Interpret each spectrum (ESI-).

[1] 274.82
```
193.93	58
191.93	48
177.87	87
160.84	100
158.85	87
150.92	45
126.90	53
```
Likely inorganic or metal-containing ion. This scan alone may not settle the call. Estimated probability 0.78. RT = 0.4 min

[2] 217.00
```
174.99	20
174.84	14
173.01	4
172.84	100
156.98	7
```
Likely inorganic or metal-containing ion. This scan alone may not settle the call. Estimated probability 0.78. RT = 0.7 min

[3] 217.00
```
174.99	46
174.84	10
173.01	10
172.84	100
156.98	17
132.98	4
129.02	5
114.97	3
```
Likely inorganic or metal-containing ion. This scan alone may not settle the call. Estimated probability 0.78. RT = 0.7 min

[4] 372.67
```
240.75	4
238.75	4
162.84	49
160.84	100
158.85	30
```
Likely inorganic or metal-containing ion. This scan alone may not settle the call. Estimated probability 0.78. RT = 5.1 min

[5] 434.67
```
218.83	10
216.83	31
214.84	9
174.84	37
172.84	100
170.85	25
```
Likely inorganic or metal-containing ion. This scan alone may not settle the call. Estimated probability 0.78. RT = 0.5 min

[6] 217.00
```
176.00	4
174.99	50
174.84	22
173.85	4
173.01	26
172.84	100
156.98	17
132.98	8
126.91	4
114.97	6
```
Likely inorganic or metal-containing ion. This scan alone may not settle the call. Estimated probability 0.78. RT = 0.7 min

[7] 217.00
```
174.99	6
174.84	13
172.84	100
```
Likely inorganic or metal-containing ion. This scan alone may not settle the call. Estimated probability 0.78. RT = 0.6 min

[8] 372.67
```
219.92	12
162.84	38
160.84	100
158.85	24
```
Likely inorganic or metal-containing ion. This scan alone may not settle the call. Estimated probability 0.78. RT = 5.0 min

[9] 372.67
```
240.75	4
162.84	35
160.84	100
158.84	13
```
Likely inorganic or metal-containing ion. This scan alone may not settle the call. Estimated probability 0.78. RT = 5.1 min

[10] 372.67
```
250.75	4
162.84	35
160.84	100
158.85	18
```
Likely inorganic or metal-containing ion. This scan alone may not settle the call. Estimated probability 0.78. RT = 5.3 min

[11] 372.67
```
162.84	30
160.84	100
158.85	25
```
Likely inorganic or metal-containing ion. This scan alone may not settle the call. Estimated probability 0.78. RT = 5.2 min

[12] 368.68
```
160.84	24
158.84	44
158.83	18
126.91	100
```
Likely inorganic or metal-containing ion. This scan alone may not settle the call. Estimated probability 0.78. RT = 5.0 min

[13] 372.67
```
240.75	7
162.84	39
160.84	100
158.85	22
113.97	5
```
Likely inorganic or metal-containing ion. This scan alone may not settle the call. Estimated probability 0.78. RT = 5.2 min

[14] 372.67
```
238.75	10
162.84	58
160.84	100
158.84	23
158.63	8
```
Likely inorganic or metal-containing ion. This scan alone may not settle the call. Estimated probability 0.78. RT = 5.0 min

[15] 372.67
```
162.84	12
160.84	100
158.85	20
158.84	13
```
Likely inorganic or metal-containing ion. This scan alone may not settle the call. Estimated probability 0.78. RT = 5.0 min

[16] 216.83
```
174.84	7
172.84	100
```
Best ion formula, uncertain: C2HBr2O2-. What was isolated is the M+2 isotope of that ion. RT = 0.5 min

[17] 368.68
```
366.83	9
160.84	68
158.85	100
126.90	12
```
Likely inorganic or metal-containing ion. This scan alone may not settle the call. Estimated probability 0.78. RT = 5.2 min

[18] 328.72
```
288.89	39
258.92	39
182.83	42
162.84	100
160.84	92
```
Likely inorganic or metal-containing ion. This scan alone may not settle the call. Estimated probability 0.78. RT = 4.9 min

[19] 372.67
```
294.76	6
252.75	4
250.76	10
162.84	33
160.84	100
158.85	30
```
Likely inorganic or metal-containing ion. This scan alone may not settle the call. Estimated probability 0.78. RT = 5.1 min

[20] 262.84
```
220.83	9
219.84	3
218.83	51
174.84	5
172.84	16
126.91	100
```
Likely inorganic or metal-containing ion. This scan alone may not settle the call. Estimated probability 0.78. RT = 0.5 min

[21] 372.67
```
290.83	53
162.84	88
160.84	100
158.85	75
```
Likely inorganic or metal-containing ion. This scan alone may not settle the call. Estimated probability 0.78. RT = 4.8 min

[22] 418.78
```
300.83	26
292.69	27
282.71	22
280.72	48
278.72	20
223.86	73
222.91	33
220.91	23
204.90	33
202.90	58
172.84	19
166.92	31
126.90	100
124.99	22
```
Likely inorganic or metal-containing ion. This scan alone may not settle the call. Estimated probability 0.78. RT = 0.6 min

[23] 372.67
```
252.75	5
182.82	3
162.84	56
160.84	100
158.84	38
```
Likely inorganic or metal-containing ion. This scan alone may not settle the call. Estimated probability 0.78. RT = 5.2 min

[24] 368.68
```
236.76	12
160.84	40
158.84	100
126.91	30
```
Likely inorganic or metal-containing ion. This scan alone may not settle the call. Estimated probability 0.78. RT = 5.2 min

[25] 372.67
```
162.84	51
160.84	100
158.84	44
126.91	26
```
Likely inorganic or metal-containing ion. This scan alone may not settle the call. Estimated probability 0.78. RT = 4.9 min

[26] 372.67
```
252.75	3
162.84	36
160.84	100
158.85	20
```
Likely inorganic or metal-containing ion. This scan alone may not settle the call. Estimated probability 0.78. RT = 5.2 min

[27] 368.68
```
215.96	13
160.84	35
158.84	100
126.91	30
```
Likely inorganic or metal-containing ion. This scan alone may not settle the call. Estimated probability 0.78. RT = 5.1 min

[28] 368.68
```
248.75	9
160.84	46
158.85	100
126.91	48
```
Likely inorganic or metal-containing ion. This scan alone may not settle the call. Estimated probability 0.78. RT = 5.1 min

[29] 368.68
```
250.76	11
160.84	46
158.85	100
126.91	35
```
Likely inorganic or metal-containing ion. This scan alone may not settle the call. Estimated probability 0.78. RT = 5.2 min

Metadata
Source: Asparagopsis taxiformis
Acquired on: Bruker timsTOF
Sampling year: 2022
Time: Fall
Material: gametophyte thalli
Sample: site: Shikmona; chromatography: Reversed phase; Phenomenex Kinetex C18 (50 x 2.1mm,1.7um)
Project: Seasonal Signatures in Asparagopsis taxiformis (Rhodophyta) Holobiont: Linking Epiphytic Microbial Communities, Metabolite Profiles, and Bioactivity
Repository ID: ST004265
